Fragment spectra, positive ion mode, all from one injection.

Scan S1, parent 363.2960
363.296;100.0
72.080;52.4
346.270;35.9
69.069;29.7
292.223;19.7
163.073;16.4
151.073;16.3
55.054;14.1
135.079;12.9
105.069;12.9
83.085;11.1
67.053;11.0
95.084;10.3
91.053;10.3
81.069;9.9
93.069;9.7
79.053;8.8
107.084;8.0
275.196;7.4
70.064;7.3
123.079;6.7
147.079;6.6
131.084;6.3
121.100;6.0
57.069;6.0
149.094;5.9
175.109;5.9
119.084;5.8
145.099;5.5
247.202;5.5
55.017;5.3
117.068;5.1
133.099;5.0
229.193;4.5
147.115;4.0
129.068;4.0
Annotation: Precursor loses NH3 to 346.270. By mass alone: 83.085 C6H11+, 72.080 C4H10N+, 70.064 C4H8N+, 69.069 C5H9+, 57.069 C4H9+, 55.054 C4H7+, 55.017 C3H3O+. Retention time: 345 s.

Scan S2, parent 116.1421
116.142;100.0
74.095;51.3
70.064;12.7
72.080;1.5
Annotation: Precursor loses C3H6 to 74.095. By mass alone: 74.095 C4H12N+. Retention time: 350 s.

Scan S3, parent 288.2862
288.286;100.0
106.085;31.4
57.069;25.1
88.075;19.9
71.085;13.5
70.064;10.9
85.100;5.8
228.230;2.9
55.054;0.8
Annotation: By mass alone: 88.075 C4H10NO+, 85.100 C6H13+, 71.085 C5H11+, 70.064 C4H8N+, 57.069 C4H9+. Retention time: 349 s.

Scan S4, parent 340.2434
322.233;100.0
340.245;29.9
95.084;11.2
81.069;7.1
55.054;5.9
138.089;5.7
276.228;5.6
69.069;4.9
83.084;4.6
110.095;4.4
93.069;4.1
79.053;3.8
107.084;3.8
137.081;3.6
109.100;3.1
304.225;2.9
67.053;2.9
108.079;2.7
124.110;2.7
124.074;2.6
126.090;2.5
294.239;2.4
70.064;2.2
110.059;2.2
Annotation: Precursor loses H2O to 322.233. By mass alone: 55.054 C4H7+. Formula candidates: C17H35NNaO4+, score 0.11. Retention time: 350 s.

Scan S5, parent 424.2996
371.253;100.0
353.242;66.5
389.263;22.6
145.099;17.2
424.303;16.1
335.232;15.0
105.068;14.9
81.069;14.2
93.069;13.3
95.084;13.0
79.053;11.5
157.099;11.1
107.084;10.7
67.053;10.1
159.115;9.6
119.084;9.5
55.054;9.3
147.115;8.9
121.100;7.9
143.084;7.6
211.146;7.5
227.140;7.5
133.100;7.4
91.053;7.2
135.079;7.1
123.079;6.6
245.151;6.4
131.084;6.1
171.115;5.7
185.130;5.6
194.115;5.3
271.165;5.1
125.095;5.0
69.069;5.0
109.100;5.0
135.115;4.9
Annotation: Precursor loses H2O + NH3 to 389.263. By mass alone: 69.069 C5H9+, 55.054 C4H7+. Retention time: 353 s.

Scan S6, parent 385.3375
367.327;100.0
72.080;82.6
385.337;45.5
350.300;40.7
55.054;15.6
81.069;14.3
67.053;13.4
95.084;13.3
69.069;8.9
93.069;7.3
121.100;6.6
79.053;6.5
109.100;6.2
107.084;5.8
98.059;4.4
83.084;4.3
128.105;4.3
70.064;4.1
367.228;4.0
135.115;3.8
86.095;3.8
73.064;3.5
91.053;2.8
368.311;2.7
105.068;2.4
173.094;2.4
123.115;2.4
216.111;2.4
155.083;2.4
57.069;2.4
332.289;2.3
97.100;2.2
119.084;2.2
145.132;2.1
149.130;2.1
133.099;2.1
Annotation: Precursor loses H2O to 367.327, H2O + NH3 to 350.300. By mass alone: 72.080 C4H10N+, 69.069 C5H9+, 55.054 C4H7+. Retention time: 347 s.

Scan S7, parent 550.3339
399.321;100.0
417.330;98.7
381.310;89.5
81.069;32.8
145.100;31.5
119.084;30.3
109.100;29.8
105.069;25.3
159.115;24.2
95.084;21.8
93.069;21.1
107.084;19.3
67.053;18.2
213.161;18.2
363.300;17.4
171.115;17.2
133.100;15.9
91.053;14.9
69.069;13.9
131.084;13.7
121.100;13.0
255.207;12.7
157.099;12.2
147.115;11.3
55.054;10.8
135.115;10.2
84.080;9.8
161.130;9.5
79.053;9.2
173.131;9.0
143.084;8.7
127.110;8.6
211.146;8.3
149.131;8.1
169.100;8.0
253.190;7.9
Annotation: Ion formula probably C27H50NO8S+. What was isolated is the M+2 isotope of that ion. Retention time: 348 s.

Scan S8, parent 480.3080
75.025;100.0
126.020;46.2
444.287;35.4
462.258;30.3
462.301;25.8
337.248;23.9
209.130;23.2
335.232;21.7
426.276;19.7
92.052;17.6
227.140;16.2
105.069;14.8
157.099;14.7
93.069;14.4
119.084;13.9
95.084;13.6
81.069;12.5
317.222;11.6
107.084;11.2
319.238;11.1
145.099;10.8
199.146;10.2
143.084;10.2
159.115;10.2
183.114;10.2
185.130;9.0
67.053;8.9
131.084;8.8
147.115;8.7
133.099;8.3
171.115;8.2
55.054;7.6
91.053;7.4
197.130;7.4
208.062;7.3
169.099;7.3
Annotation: Precursor loses 2 H2O to 444.287, 3 H2O to 426.276. By mass alone: 55.054 C4H7+. Retention time: 352 s.

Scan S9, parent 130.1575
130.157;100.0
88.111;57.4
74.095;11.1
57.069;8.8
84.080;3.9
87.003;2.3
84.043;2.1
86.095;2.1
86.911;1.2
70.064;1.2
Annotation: Precursor loses C3H6 to 88.111, C4H8 to 74.095. By mass alone: 88.111 C5H14N+, 74.095 C4H12N+, 57.069 C4H9+. Retention time: 345 s.

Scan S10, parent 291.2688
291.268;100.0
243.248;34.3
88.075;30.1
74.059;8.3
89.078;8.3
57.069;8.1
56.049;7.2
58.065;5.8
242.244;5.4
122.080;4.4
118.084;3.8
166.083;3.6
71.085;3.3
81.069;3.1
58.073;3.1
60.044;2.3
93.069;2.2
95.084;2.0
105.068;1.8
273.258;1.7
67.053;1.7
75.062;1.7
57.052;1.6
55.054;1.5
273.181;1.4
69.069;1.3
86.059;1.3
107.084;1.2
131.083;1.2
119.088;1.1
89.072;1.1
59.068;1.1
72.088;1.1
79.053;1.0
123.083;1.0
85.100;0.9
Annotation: By mass alone: 88.075 C4H10NO+, 74.059 C3H8NO+, 71.085 C5H11+, 60.044 C2H6NO+, 58.065 C3H8N+, 57.069 C4H9+, 56.049 C3H6N+. Retention time: 352 s.

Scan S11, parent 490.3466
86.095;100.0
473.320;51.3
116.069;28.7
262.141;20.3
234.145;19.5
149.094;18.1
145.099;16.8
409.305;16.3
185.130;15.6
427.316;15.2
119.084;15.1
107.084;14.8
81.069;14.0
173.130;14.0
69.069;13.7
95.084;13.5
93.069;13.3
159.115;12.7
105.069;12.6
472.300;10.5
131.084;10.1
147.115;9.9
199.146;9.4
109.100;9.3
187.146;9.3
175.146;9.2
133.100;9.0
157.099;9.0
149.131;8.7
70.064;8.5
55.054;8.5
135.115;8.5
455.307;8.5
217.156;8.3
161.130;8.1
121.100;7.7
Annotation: Precursor loses NH3 to 473.320. By mass alone: 86.095 C5H12N+, 70.064 C4H8N+, 69.069 C5H9+, 55.054 C4H7+. Retention time: 348 s.

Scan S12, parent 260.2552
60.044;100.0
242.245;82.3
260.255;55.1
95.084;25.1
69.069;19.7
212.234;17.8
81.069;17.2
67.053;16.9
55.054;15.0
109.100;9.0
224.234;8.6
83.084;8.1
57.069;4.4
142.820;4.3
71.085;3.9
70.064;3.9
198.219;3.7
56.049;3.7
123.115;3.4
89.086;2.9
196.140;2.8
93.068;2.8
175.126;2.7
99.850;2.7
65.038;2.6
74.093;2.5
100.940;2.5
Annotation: Precursor loses H2O to 242.245. By mass alone: 60.044 C2H6NO+, 55.054 C4H7+. Retention time: 354 s.

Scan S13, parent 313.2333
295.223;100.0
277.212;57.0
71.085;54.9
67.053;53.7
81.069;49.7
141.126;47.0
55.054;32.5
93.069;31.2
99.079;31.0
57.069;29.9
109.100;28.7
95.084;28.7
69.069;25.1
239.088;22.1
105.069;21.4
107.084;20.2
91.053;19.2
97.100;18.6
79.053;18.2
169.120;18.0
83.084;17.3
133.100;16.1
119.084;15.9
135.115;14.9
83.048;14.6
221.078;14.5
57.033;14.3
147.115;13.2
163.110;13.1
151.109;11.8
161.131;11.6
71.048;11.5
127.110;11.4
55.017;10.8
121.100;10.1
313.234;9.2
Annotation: Precursor loses H2O to 295.223, 2 H2O to 277.212. By mass alone: 83.084 C6H11+, 71.085 C5H11+, 69.069 C5H9+, 57.069 C4H9+, 57.033 C3H5O+, 55.054 C4H7+, 55.017 C3H3O+. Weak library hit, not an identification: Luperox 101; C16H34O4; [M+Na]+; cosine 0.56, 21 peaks. Retention time: 353 s.

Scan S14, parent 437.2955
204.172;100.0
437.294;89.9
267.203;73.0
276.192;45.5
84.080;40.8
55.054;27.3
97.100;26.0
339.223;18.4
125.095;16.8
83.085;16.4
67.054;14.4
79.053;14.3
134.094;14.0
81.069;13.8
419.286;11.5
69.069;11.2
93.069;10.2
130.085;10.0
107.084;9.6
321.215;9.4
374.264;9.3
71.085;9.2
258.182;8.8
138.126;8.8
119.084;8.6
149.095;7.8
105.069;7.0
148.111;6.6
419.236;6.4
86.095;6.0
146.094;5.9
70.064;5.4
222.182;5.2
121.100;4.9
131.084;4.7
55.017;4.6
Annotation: Precursor loses H2O to 419.286. By mass alone: 86.095 C5H12N+, 84.080 C5H10N+, 83.085 C6H11+, 71.085 C5H11+, 70.064 C4H8N+, 69.069 C5H9+, 67.054 C5H7+, 55.054 C4H7+. Retention time: 349 s.

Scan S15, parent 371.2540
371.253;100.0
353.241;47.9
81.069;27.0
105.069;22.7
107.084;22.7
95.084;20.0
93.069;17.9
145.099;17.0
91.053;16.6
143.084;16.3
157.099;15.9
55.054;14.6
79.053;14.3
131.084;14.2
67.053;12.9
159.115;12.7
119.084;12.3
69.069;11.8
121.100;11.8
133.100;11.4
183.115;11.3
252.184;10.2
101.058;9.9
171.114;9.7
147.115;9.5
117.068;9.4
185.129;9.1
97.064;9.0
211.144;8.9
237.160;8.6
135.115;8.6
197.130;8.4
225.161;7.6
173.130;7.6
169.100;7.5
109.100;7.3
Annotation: By mass alone: 69.069 C5H9+, 55.054 C4H7+. Retention time: 350 s.

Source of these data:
Organism or sample type: Mus musculus
MS platform: Q Exactive
Run details: strain: C57BL/6J; material: feces; method: Q Exactive
Project: Hyperglycemic Gut Antibiotic Resilience
